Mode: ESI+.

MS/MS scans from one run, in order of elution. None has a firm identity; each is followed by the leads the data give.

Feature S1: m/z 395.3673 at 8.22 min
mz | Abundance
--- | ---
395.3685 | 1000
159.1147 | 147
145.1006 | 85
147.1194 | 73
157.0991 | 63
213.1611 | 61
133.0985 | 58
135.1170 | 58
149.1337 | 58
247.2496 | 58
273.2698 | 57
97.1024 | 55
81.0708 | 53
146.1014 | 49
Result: Ion formula probably C29H47+.

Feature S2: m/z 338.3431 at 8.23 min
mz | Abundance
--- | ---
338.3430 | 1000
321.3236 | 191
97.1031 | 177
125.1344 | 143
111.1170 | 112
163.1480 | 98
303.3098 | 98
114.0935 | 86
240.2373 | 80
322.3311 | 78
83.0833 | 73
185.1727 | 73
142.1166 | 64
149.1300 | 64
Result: Ion formula probably C22H44NO+.

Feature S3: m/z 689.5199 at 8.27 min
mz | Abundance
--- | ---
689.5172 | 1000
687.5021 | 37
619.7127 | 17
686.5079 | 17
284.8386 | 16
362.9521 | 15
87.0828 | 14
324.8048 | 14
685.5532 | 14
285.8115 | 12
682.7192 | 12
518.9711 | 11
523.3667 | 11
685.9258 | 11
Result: Ion formula probably C36H74NaO10+. This ion alone may not settle the call.

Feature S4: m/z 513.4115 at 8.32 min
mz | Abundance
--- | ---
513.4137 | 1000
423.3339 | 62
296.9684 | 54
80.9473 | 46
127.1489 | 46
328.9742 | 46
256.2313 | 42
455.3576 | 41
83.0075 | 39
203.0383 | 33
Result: Ion formula probably C28H58NaO6+. This ion alone may not settle the call.

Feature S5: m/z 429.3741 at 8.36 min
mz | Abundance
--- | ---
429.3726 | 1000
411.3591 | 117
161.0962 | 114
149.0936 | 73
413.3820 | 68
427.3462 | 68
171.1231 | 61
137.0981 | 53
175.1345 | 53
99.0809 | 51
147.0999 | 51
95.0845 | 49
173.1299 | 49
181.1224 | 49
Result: Composition C29H49O2+; not identified further. This scan alone may not settle the call.

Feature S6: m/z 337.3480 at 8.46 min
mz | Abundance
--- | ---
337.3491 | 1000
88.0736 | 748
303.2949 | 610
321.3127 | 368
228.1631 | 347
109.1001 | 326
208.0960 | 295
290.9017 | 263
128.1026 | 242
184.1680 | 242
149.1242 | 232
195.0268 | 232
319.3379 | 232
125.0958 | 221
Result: Mass differences fit H2O to 319.3379. Fragments with one fitting formula: 125.0958 C8H13O+.

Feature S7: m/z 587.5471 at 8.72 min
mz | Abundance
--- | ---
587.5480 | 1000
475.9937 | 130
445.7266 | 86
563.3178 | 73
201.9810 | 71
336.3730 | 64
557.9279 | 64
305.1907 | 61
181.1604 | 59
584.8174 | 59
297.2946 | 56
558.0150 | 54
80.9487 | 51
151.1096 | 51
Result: Ion formula probably C36H72N2NaO2+. This ion alone may not settle the call.

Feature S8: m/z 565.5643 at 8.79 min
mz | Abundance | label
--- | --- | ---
565.5679 | 1000 | precursor
282.2788 | 439 | C18H36NO+
310.3103 | 389 | C20H40NO+
299.3067 | 153 | 
327.3409 | 147 | 
311.3136 | 113 | 
309.3318 | 99 | 
283.2856 | 59 | 
281.3024 | 37 | 
300.3105 | 35 | 
284.2916 | 34 | 
563.3975 | 25 | 
329.3607 | 21 | 
524.4110 | 21 | 
Result: Likely N-[2-(hexadecanoylamino)ethyl]octadecanamide, CCCCCCCCCCCCCCCCCC(=O)NCCNC(=O)CCCCCCCCCCCCCCC or a close isomer (C36H72N2O2, [M+H]+). Class: Fatty Acyls. This scan alone may not settle the call.
Possible structures for C36H72N2O2 [M+H]+ (probability): N-[2-(hexadecanoylamino)ethyl]octadecanamide, CCCCCCCCCCCCCCCCCC(=O)NCCNC(=O)CCCCCCCCCCCCCCC 0.72; not listed 0.28

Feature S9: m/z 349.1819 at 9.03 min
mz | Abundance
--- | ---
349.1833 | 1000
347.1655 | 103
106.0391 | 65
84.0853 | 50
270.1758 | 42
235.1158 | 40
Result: Ion formula probably C14H30NaO8+. This scan alone may not settle the call.

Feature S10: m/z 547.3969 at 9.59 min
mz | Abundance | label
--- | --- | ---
305.1368 | 1000 | C17H21O5+
193.0128 | 482 | C9H5O5+
306.1376 | 243 | 
323.1518 | 210 | 
166.9002 | 108 | 
382.2003 | 102 | 
224.1462 | 95 | 
299.3520 | 92 | 
113.1307 | 89 | 
545.3292 | 89 | 
436.1689 | 75 | 
228.8750 | 72 | 
306.0944 | 72 | 
380.1700 | 72 | 
Result: Likely formula C33H54O6 ([M+H]+, ion C33H55O6+). This scan alone may not settle the call.
Possible structures for C33H54O6 [M+H]+ (probability): trioctyl benzene-1,2,4-tricarboxylate, CCCCCCCCOC(=O)c1ccc(C(=O)OCCCCCCCC)c(C(=O)OCCCCCCCC)c1 0.36; Tris(2-ethylhexyl)trimellitate, CCCCC(CC)COC(=O)c1ccc(C(=O)OCC(CC)CCCC)c(C(=O)OCC(CC)CCCC)c1 0.14; not listed 0.50

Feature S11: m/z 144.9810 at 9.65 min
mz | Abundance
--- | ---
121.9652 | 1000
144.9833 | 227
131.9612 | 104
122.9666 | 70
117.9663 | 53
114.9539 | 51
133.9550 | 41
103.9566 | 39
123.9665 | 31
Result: Likely inorganic or metal-containing ion.

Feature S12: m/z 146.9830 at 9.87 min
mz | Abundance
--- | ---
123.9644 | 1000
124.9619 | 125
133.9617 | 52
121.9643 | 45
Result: Likely inorganic or metal-containing ion. This scan alone may not settle the call.

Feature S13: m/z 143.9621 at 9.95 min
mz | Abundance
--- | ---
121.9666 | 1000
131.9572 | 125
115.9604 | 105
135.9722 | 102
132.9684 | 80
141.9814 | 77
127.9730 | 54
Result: Likely iron adduct ion: FeC2H4N2O2+. This scan alone may not settle the call.

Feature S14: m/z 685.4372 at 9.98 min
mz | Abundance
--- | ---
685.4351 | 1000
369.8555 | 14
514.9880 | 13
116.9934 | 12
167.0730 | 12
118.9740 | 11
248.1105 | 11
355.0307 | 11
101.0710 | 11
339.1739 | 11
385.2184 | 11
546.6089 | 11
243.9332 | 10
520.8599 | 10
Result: Ion formula probably C42H63NaO4P+. This ion alone may not settle the call.

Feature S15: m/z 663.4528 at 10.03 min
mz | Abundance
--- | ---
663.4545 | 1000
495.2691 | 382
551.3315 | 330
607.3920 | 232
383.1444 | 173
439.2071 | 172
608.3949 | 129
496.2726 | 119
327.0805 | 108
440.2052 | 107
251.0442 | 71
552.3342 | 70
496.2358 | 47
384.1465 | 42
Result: Composition C42H64O4P+; not identified further.
